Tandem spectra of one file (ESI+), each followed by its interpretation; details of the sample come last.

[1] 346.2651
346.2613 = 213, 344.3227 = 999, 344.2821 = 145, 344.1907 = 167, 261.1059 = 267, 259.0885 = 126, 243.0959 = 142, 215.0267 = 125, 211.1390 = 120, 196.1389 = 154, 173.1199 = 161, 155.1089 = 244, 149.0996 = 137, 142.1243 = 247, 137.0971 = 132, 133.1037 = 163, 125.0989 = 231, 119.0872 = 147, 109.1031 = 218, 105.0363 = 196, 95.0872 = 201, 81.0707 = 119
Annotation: Fragments with one fitting formula: 109.1031 C8H13+, 95.0872 C7H11+. Elutes at 4.0 min.

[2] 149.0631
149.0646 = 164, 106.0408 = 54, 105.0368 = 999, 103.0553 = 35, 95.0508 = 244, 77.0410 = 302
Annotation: Formula candidates: C6H13O2S+ (83% of fragment height). Elutes at 4.0 min.

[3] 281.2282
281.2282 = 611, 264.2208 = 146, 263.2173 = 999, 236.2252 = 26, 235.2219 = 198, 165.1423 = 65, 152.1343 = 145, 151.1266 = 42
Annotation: Neutral losses: H2O to 263.2173, CH2O2 to 235.2219. Elutes at 4.1 min.

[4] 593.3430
593.3430 = 508 C33H45N4O6+ (precursor), 591.3287 = 70, 471.2754 = 55, 470.2730 = 254, 469.2639 = 238 C28H37O6+, 468.2578 = 224, 346.1874 = 42, 345.1837 = 283, 344.1793 = 999 C22H22N3O+, 343.1722 = 622 C24H23O2+
Annotation: C33H45N4O6+; most likely C33H44N4O6 as [M+H]+. No structure assigned. Likely class: Tetrapyrroles and derivatives. This scan alone may not settle the call. Elutes at 4.1 min.
Possible structures for C33H44N4O6 [M+H]+ (probability): CCC1=C(C)C(=O)NC1CC1=NC(=Cc2[nH]c(CC3NC(=O)C(CC)C3C)c(C)c2CCC(=O)O)C(CCC(=O)O)=C1C (in silico) (10%) | CCC=C(C)C(Cc1[nH]c(C=C2N=C(CC3NC(=O)C(C)=C3CC)C(C)=C2CCC(=O)O)c(CCC(=O)O)c1C)NC=O (3%) | other (87%)

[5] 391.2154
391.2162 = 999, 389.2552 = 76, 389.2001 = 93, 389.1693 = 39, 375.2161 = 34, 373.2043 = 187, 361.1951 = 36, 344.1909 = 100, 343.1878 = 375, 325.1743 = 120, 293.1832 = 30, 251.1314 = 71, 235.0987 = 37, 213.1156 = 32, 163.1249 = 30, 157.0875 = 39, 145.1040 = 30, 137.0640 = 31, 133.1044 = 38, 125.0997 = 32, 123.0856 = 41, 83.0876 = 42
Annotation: Neutral losses: H2O to 373.2043. Fragments with one fitting formula: 83.0876 C6H11+. Elutes at 4.1 min.

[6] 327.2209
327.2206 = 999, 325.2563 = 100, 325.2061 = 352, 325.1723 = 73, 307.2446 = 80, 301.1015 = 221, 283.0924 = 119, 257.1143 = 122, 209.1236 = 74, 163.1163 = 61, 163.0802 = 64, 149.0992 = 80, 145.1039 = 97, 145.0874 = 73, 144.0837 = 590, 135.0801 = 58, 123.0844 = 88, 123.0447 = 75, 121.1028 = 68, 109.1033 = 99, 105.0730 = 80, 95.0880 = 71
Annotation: Best ion formula, uncertain: C18H31O5+. The call may need more than this one scan. Some main peaks are unassigned, so the spectrum may be mixed. Elutes at 4.1 min.

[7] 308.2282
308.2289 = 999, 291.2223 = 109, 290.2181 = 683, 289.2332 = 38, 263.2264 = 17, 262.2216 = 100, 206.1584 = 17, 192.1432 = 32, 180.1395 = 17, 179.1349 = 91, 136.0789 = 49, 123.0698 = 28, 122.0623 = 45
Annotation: Neutral losses: H2O to 290.2181, CH2O2 to 262.2216. Elutes at 4.2 min.

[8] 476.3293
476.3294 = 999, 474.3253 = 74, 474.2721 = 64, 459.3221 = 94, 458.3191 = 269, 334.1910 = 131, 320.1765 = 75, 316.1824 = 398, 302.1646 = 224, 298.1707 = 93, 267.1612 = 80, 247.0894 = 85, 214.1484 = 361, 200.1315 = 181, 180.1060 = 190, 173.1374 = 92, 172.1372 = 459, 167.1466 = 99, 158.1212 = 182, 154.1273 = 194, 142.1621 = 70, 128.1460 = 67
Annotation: Neutral losses: H2O to 458.3191. Fragments with one fitting formula: 128.1460 C8H18N+. Elutes at 4.2 min.

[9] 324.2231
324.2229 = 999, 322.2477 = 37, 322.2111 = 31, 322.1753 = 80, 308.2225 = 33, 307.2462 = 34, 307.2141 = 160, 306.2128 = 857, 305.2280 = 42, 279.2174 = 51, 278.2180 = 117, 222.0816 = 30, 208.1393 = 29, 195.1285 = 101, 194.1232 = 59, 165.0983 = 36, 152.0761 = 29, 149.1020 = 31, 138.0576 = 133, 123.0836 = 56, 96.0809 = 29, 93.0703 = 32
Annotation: Neutral losses: H2O to 306.2128, CH2O2 to 278.2180. Elutes at 4.3 min.

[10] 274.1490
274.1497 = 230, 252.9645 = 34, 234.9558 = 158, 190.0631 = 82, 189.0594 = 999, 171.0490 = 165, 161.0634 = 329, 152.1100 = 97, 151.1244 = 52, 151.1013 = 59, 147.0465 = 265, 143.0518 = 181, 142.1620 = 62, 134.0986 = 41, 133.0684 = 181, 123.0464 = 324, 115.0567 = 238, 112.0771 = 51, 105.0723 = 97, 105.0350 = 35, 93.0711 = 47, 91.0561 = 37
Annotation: Composition C16H20NO3+; not identified further. Some main peaks are unassigned, so the spectrum may be mixed. Elutes at 4.3 min.

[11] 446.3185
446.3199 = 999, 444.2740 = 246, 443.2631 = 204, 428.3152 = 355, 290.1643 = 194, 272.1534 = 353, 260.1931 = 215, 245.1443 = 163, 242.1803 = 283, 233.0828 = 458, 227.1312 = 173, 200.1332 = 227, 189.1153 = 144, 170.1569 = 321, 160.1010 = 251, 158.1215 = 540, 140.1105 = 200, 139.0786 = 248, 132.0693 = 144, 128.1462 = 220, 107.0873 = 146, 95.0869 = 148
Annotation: Fragments with one fitting formula: 170.1569 C10H20NO+, 107.0873 C8H11+, 95.0869 C7H11+. Elutes at 4.3 min.

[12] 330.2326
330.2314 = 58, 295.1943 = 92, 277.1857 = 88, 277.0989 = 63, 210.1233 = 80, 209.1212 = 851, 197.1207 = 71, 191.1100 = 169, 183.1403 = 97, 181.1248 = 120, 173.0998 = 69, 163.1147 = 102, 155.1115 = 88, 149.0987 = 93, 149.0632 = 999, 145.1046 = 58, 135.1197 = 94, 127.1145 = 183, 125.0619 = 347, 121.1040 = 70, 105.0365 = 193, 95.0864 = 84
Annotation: Best ion formula, uncertain: C17H32NO5+. This scan alone may not settle the call. Some main peaks are unassigned, so the spectrum may be mixed. Elutes at 4.3 min.

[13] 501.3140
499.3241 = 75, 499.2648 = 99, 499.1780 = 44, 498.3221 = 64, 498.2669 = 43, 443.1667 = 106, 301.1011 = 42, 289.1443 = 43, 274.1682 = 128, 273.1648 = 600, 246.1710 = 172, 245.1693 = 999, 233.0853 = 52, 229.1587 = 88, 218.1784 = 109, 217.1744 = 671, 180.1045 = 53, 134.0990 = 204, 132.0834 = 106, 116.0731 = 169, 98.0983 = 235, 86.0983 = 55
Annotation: Formula candidates: C24H45N4O5S+ (80% of fragment height). Fragments with one fitting formula: 116.0731 C5H10NO2+, 98.0983 C6H12N+, 86.0983 C5H12N+. Elutes at 4.3 min.

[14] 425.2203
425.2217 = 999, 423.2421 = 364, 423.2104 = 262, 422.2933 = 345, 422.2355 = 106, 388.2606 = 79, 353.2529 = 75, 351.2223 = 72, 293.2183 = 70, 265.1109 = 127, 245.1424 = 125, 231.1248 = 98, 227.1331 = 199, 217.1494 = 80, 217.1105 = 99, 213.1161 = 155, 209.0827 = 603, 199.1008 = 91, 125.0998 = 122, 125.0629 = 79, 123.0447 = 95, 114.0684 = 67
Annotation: Neutral losses: C2H2O3 to 351.2223. Elutes at 4.3 min.

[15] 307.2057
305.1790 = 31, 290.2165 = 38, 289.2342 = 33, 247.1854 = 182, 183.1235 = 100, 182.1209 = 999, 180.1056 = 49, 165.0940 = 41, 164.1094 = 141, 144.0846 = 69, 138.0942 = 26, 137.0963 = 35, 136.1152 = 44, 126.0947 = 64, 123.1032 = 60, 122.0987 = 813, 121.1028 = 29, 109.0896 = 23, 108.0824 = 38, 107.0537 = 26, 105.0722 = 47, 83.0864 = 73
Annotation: Best ion formula, uncertain: C17H27N2O3+. This ion alone may not settle the call. Some main peaks are unassigned, so the spectrum may be mixed. Elutes at 4.3 min.

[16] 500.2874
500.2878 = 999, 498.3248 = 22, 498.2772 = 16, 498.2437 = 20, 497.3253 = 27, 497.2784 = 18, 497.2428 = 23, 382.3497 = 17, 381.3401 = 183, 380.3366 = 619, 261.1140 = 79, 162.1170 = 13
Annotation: Best ion formula, uncertain: C27H43NNaO4S+. Elutes at 4.4 min.

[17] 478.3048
478.3054 = 338 C27H44NO4S+ (precursor), 399.3508 = 101, 398.3477 = 329 C27H44NO+, 382.3443 = 40, 381.3404 = 327, 380.3369 = 999 C27H42N+
Annotation: Best ion formula, uncertain: C27H44NO4S+. Likely class: Steroids and steroid derivatives. Elutes at 4.4 min.

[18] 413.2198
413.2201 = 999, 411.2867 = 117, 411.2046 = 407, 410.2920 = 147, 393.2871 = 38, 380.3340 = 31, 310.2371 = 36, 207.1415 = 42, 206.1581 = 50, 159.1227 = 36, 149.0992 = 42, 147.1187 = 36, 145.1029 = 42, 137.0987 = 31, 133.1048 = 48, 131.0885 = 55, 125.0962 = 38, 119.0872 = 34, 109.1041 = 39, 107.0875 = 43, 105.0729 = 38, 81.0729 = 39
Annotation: Best ion formula, uncertain: C19H34NaO8+. This ion alone may not settle the call. Elutes at 4.4 min.

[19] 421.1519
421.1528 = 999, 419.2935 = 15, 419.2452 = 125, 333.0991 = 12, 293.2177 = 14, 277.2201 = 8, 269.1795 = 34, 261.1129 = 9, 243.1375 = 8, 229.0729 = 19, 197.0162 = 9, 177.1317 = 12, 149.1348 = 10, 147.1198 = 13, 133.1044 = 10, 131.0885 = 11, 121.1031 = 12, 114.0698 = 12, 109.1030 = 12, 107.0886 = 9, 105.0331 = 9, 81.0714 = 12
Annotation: Fragments with one fitting formula: 149.1348 C11H17+, 121.1031 C9H13+, 109.1030 C8H13+, 81.0714 C6H9+. Elutes at 4.4 min.

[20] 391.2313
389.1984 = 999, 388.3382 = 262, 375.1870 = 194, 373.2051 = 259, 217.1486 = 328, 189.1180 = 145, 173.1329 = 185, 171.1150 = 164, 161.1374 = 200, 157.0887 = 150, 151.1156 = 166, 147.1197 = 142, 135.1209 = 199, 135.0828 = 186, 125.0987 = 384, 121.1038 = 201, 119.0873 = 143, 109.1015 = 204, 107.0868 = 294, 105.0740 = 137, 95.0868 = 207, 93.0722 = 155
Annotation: Best ion formula, uncertain: C19H35O8+. This scan alone may not settle the call. Elutes at 4.4 min.

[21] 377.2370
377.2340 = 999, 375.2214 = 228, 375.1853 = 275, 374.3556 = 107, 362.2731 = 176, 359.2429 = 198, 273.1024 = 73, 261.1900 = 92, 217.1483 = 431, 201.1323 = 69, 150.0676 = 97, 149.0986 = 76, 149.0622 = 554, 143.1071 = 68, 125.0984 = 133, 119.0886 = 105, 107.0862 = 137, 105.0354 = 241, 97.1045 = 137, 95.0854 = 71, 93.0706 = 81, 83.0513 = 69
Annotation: Fragments with one fitting formula: 83.0513 C5H7O+. Elutes at 4.4 min.

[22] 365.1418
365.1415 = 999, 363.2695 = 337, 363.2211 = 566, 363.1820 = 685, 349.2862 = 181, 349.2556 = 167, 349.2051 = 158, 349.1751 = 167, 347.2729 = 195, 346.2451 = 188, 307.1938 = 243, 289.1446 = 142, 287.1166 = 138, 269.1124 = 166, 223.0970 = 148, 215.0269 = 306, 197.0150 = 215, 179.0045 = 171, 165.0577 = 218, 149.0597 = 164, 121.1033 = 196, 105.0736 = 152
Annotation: Best ion formula, uncertain: C20H22NaO5+. This ion alone may not settle the call. Elutes at 4.5 min.

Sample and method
Source: Homo sapiens
Mass spectrometer: impact
Study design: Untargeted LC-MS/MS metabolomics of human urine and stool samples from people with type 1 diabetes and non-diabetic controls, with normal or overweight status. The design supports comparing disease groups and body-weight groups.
Material: Urine
Method: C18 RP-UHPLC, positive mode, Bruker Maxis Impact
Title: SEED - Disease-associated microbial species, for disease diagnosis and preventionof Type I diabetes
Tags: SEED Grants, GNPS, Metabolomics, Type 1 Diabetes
